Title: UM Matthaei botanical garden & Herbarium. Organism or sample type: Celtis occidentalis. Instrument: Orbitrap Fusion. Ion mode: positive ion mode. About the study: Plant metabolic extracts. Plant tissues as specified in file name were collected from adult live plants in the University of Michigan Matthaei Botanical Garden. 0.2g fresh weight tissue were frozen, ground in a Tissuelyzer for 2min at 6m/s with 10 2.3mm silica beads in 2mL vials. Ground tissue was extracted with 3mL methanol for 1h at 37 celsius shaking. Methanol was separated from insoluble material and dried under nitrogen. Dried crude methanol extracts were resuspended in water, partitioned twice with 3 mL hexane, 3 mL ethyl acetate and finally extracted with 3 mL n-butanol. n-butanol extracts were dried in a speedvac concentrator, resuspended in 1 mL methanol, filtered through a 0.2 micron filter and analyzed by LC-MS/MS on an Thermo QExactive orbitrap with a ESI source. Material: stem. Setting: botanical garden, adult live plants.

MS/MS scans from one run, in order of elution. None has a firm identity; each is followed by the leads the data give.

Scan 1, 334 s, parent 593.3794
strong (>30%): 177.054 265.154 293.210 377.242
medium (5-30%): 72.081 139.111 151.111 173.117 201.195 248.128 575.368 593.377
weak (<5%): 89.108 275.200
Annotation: Likely formula C32H52N2O8 ([M+H]+, ion C32H53N2O8+). (p = 0.81).
Fragment ions: 72.081 C4H10N+; 89.108 C4H13N2+; 139.111 C9H15O+; 151.111 C10H15O+; 173.117 C9H17O3+; 177.054 C10H9O3+; 248.128 C14H18NO3+; 265.154 C14H21N2O3+; 275.200 C18H27O2+; 293.210 C18H29O3+; 377.242 C21H33N2O4+; 575.368 C32H51N2O7+ (H2O lost); 593.377 precursor

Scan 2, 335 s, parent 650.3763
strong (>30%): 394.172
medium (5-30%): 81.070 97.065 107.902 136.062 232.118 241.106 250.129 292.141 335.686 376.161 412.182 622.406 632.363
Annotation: Formula candidates: C31H56NO13+ (67% of fragment height). Under C31H56NO13+: peaks explained: 632.363 C31H54NO12+, 412.182 C16H30NO11+, 394.172 C16H28NO10+, 376.161 C16H26NO9+, 292.141 C12H22NO7+, 250.129 C10H20NO6+, 241.106 C12H17O5+, 232.118 C10H18NO5+, 97.065 C6H9O+, 81.070 C6H9+.

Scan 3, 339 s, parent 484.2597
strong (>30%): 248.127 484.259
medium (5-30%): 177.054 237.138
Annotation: Formula candidates: C30H34N3O3+ (100% of fragment height).
